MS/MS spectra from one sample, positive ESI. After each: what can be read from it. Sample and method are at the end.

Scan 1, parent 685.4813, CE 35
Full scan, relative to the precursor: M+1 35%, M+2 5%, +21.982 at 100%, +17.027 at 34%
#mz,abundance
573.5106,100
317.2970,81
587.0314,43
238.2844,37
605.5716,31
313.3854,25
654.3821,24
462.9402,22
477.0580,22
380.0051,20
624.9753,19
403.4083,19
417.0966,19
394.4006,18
Ion formula probably C38H70O8P+. A better scan would help confirm this. Much of the strong signal is not assigned to this ion. Elutes at 42.5 min.

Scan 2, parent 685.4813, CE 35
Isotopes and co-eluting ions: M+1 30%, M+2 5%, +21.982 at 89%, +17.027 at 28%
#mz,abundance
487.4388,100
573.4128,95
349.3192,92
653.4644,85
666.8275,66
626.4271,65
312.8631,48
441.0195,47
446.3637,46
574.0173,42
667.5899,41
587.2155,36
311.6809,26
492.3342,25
Ion formula probably C38H70O8P+. A better scan would help confirm this. Much of the strong signal is not assigned to this ion. Elutes at 42.5 min.

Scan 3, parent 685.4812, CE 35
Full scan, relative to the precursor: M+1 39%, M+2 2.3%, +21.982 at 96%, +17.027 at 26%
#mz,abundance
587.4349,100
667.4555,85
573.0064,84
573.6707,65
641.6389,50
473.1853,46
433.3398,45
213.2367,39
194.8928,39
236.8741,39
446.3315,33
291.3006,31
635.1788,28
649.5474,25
Ion formula probably C38H70O8P+. A better scan would help confirm this. Much of the strong signal is not assigned to this ion. Elutes at 42.4 min.

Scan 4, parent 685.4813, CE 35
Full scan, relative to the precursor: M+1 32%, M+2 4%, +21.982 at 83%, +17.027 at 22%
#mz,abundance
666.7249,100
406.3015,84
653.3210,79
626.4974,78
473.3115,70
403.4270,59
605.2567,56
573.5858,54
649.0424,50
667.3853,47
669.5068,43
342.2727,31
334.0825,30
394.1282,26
Ion formula probably C38H70O8P+. A better scan would help confirm this. Much of the strong signal is not assigned to this ion. Elutes at 42.6 min.

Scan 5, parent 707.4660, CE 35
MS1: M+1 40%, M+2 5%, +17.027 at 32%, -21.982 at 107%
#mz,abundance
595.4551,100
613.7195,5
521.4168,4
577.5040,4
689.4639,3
Ion formula probably C38H69NaO8P+. This ion alone may not settle the call. Elutes at 42.5 min.

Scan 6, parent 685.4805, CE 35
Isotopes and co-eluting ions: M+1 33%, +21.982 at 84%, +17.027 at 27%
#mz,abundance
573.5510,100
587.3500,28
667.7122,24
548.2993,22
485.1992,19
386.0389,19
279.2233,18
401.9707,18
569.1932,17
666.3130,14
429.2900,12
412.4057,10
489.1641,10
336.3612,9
Ion formula probably C38H70O8P+. A better scan would help confirm this. Much of the strong signal is not assigned to this ion. Elutes at 42.6 min.

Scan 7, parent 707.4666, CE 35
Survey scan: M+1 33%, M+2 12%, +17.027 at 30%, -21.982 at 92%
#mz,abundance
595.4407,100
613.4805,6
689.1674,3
A weak lead: PA 35:3, C38H69O8P, [M+Na]+. This ion alone may not settle the call. Elutes at 42.7 min.
Peaks: 613.4805 C37H66NaO5+ (CH3O3P lost)

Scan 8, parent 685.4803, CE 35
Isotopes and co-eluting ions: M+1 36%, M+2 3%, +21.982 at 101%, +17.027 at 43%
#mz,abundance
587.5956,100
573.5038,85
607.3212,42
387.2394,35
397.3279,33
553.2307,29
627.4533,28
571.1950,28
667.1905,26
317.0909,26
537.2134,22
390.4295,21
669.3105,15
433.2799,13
Ion formula probably C38H70O8P+. A better scan would help confirm this. Much of the strong signal is not assigned to this ion. Elutes at 42.6 min.

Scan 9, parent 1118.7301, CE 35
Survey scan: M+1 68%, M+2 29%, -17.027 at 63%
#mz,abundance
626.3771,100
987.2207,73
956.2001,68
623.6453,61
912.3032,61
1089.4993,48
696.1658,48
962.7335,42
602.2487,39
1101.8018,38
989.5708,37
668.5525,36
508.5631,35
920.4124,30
Ion formula probably C60H96N9O11+. This ion alone may not settle the call. Much of the strong signal is not assigned to this ion. Elutes at 42.6 min.

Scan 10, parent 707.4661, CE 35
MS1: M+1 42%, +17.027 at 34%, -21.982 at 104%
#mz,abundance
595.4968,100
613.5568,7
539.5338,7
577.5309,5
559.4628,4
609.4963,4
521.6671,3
Ion formula probably C38H69NaO8P+. This ion alone may not settle the call. Elutes at 42.7 min.

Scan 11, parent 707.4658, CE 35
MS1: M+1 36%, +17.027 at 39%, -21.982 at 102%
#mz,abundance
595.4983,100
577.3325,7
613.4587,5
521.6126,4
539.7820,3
Ion formula probably C38H69NaO8P+. This ion alone may not settle the call. Elutes at 42.6 min.

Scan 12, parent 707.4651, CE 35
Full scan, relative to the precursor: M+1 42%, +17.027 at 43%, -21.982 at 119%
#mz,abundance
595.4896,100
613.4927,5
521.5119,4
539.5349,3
Ion formula probably C38H69NaO8P+. This ion alone may not settle the call. Elutes at 42.7 min.

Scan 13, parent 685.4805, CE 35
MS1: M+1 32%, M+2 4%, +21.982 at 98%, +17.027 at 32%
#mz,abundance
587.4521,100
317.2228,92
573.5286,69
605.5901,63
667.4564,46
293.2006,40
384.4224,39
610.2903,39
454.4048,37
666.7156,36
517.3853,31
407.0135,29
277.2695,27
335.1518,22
Ion formula probably C38H70O8P+. A better scan would help confirm this. Much of the strong signal is not assigned to this ion. Elutes at 42.6 min.

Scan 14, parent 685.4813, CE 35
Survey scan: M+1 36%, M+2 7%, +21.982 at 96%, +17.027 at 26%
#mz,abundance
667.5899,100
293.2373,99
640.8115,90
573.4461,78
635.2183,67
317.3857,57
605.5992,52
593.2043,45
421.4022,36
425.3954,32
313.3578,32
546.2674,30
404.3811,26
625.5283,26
Ion formula probably C38H70O8P+. A better scan would help confirm this. Much of the strong signal is not assigned to this ion. Elutes at 42.7 min.

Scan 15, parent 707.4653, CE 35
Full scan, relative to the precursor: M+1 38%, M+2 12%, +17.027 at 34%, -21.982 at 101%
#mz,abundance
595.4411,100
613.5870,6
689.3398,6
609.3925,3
A weak lead: PA 35:3, C38H69O8P, [M+Na]+. This ion alone may not settle the call. Elutes at 42.7 min.

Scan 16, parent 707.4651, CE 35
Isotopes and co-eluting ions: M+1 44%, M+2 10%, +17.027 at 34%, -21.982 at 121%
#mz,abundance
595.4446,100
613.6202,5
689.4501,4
A weak lead: PA 35:3, C38H69O8P, [M+Na]+. This ion alone may not settle the call. Elutes at 42.6 min.

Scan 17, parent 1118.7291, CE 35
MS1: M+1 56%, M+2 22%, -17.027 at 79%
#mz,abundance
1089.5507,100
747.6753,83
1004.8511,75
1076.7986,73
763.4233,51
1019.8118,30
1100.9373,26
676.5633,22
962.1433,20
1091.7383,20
Ion formula probably C60H96N9O11+. This ion alone may not settle the call. Much of the strong signal is not assigned to this ion. Elutes at 42.6 min.

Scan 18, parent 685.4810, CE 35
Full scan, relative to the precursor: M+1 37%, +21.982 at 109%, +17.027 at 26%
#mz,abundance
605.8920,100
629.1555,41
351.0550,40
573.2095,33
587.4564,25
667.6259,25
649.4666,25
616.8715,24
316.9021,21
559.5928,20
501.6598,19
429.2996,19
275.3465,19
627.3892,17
Ion formula probably C38H70O8P+. A better scan would help confirm this. Much of the strong signal is not assigned to this ion. Elutes at 42.7 min.

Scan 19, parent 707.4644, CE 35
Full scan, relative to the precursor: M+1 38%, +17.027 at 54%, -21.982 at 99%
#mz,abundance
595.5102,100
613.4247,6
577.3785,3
Ion formula probably C38H69NaO8P+. This ion alone may not settle the call. Much of the strong signal is not assigned to this ion. Elutes at 42.5 min.

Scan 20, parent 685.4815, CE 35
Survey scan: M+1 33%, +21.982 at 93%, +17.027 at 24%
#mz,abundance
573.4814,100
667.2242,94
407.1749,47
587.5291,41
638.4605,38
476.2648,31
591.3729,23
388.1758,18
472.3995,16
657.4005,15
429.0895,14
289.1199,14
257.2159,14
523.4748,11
Ion formula probably C38H70O8P+. Much of the strong signal is not assigned to this ion. Elutes at 42.5 min.

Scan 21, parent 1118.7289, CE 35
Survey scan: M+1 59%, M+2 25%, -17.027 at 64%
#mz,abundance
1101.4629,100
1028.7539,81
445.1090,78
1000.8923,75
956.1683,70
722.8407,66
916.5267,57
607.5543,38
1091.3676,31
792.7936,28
Ion formula probably C60H96N9O11+. This ion alone may not settle the call. Much of the strong signal is not assigned to this ion. Elutes at 42.5 min.

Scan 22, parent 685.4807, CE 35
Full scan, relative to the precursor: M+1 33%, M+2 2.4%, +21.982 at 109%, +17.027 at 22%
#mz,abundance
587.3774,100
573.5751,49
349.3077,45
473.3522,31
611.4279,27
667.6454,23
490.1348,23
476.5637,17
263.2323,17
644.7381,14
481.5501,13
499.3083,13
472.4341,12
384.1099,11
Ion formula probably C38H70O8P+. A better scan would help confirm this. Much of the strong signal is not assigned to this ion. Elutes at 42.4 min.

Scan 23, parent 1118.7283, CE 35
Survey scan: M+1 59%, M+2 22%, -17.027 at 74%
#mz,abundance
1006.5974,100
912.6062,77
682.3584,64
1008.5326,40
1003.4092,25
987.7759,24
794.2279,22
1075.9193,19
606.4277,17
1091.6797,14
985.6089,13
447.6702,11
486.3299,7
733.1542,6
[M+NH4]+ of C60H92N8O11; a weak lead is Aureobasidin A, CCC(C)C1NC(=O)C2CCCN2C(=O)C(Cc2ccccc2)N(C)C(=O)C(Cc2ccccc2)NC(=O)C(C(C)C)N(C)C(=O)C(C(C)CC)OC(=O)C(C(C)(C)O)N(C)C(=O)C(CC(C)C)NC(=O)C(C(C)C)N(C)C1=O or something close to it. This ion alone may not settle the call. Elutes at 42.6 min.
Peaks: 1006.5974 C52H80N9O11+

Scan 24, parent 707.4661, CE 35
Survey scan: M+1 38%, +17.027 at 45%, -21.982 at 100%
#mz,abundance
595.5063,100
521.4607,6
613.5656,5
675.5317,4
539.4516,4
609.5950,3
Ion formula probably C38H69NaO8P+. This ion alone may not settle the call. Much of the strong signal is not assigned to this ion. Elutes at 42.5 min.

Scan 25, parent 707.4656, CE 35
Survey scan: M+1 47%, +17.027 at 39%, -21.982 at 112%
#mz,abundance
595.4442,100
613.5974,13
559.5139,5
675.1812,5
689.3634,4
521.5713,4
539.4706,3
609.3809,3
A weak lead: PA 35:3, C38H69O8P, [M+Na]+. This ion alone may not settle the call. Elutes at 42.5 min.
Peaks: 559.5139 C37H67O3+

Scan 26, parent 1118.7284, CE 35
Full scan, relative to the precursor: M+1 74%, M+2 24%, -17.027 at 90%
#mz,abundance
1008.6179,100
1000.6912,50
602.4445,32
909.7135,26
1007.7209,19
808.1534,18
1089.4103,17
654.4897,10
Ion formula probably C60H96N9O11+. This ion alone may not settle the call. Elutes at 42.7 min.

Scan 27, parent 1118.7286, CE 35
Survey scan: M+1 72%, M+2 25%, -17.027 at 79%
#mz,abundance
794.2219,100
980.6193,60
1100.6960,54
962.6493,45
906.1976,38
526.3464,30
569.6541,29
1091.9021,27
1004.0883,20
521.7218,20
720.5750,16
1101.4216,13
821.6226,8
Ion formula probably C60H96N9O11+. This ion alone may not settle the call. Much of the strong signal is not assigned to this ion. Elutes at 42.7 min.

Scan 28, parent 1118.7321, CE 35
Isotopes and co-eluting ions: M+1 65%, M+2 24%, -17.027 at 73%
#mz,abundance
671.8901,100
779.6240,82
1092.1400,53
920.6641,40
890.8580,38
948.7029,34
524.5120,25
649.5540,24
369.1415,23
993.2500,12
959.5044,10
Ion formula probably C60H96N9O11+. This ion alone may not settle the call. Much of the strong signal is not assigned to this ion. Elutes at 42.7 min.

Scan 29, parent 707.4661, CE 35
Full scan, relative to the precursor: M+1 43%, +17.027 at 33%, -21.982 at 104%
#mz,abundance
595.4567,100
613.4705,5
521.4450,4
Ion formula probably C38H69NaO8P+. This ion alone may not settle the call. Elutes at 42.4 min.

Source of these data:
Species named by the depositors: Brassica oleracea var. capitata
Mass spectrometer: LTQ-FT (Thermo Fisher Scientific)
Sample metadata: organism: Brassica oleracea var. capitata; tissue: leaf; cultivar: Hatukoi
Project: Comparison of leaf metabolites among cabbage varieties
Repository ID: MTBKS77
